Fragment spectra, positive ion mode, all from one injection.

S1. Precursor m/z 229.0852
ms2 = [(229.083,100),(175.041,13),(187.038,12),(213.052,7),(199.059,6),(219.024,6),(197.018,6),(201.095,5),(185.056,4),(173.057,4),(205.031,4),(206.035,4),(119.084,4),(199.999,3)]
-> Composition C14H13O3+; not identified further. A better scan would help confirm this. tR 4.3 min.

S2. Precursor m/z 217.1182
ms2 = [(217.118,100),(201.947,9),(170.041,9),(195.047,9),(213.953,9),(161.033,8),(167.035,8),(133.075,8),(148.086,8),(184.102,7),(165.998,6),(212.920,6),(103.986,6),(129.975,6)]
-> Ion formula probably C12H18NaO2+. Another ion of the same compound would help confirm this. tR 4.3 min.

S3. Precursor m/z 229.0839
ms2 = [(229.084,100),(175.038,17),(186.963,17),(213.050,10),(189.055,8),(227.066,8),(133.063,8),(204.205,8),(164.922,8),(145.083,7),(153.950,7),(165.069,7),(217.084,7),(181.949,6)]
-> Composition C14H13O3+; not identified further. A better scan would help confirm this. tR 4.3 min.

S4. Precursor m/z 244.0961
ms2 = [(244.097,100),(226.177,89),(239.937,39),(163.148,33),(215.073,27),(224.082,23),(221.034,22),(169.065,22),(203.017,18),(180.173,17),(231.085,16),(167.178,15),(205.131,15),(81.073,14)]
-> Mass differences fit C2H5NO2 to 169.065. tR 4.3 min.

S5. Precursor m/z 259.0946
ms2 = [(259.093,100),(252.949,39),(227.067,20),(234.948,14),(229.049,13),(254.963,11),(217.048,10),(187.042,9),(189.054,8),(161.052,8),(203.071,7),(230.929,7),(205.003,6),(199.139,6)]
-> Mass differences fit CH4O to 227.067, C3H6 to 217.048. tR 4.3 min.

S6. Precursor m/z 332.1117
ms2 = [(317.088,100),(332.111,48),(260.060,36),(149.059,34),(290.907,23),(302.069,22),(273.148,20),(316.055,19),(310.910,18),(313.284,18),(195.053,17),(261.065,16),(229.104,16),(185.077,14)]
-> Composition C17H18NO6+; not identified further. A better scan would help confirm this. Some main peaks are unassigned, so the spectrum may be mixed. tR 4.3 min.

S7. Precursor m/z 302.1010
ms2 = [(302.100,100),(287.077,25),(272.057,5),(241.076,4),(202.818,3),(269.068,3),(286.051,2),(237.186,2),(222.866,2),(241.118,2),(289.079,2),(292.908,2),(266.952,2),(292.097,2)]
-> Composition C16H16NO5+; not identified further. A better scan would help confirm this. Confidence 0.96. tR 4.4 min.
Assigned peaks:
272.057 C14H10NO5+ loss of C2H6
302.100 precursor

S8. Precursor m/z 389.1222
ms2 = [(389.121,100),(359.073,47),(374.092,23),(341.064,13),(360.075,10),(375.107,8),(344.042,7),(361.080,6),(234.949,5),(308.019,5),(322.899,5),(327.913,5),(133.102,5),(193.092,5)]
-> C20H21O8+; most likely C20H20O8 as [M+H]+. No structure assigned. Confidence 0.86. tR 4.4 min.
Assigned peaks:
133.102 C10H13+
341.064 C18H13O7+ loss of C2H8O
359.073 C18H15O8+ loss of C2H6
375.107 C19H19O8+ loss of CH2
389.121 precursor
Chance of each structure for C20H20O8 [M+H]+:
5-Demethylnobiletin, COc1ccc(-c2cc(=O)c3c(O)c(OC)c(OC)c(OC)c3o2)cc1OC (0.07)
4'-hydroxy-3',5,6,7,8-pentamethoxyflavone, COc1cc(-c2cc(=O)c3c(OC)c(OC)c(OC)c(OC)c3o2)ccc1O (0.04)
not listed (0.89)

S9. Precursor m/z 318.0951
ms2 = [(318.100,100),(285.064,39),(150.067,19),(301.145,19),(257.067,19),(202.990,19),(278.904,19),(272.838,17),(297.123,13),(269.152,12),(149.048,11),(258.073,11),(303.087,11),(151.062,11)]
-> Composition C16H16NO6+; not identified further. A better scan would help confirm this. tR 4.4 min.

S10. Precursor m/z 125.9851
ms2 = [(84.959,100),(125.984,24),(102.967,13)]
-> Reads as calcium adduct ion (CaC3H4NO2+). A better scan would help confirm this. Confidence 0.69. tR 4.4 min.

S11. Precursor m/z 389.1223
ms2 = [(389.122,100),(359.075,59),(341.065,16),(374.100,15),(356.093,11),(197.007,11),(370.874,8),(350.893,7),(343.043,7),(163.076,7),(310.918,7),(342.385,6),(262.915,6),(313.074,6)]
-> C20H21O8+; most likely C20H20O8 as [M+H]+. No structure assigned. Confidence 0.90. tR 4.4 min.
Assigned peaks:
163.076 C10H11O2+
197.007 C8H5O6+
341.065 C18H13O7+ loss of C2H8O
359.075 C18H15O8+ loss of C2H6
389.122 precursor
Chance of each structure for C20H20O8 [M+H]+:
5-Demethylnobiletin, COc1ccc(-c2cc(=O)c3c(O)c(OC)c(OC)c(OC)c3o2)cc1OC (0.10)
UNII-8YB4C23QVN, COc1ccc(-c2cc(=O)c3c(OC)c(OC)c(O)c(OC)c3o2)cc1OC (0.08)
not listed (0.82)

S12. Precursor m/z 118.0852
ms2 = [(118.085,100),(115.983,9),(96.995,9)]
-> Composition C5H12NO2+; not identified further. A better scan would help confirm this. tR 4.5 min.

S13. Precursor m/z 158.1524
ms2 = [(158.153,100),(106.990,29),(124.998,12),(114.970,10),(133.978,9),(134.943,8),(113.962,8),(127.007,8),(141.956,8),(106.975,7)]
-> Ion formula probably C9H20NO+. A better scan would help confirm this. tR 4.6 min.

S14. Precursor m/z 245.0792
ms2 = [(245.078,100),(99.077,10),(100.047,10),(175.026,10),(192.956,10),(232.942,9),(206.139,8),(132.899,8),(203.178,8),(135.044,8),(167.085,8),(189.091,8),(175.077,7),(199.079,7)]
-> Composition C14H13O4+; not identified further. A better scan would help confirm this. tR 4.6 min.

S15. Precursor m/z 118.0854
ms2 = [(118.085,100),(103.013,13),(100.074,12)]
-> Composition C5H12NO2+; not identified further. A better scan would help confirm this. tR 4.6 min.

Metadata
Sample origin: Citrus sinensis
Acquired on: maXis 4G
Preparation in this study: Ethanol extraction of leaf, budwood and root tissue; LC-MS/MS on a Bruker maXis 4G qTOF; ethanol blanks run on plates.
Setting: orchard grove
Material: Roots
Genotype: rootstock Swingle
Strain: Valencia scion
Disease rating: 3
Extract: ethanol
Dataset: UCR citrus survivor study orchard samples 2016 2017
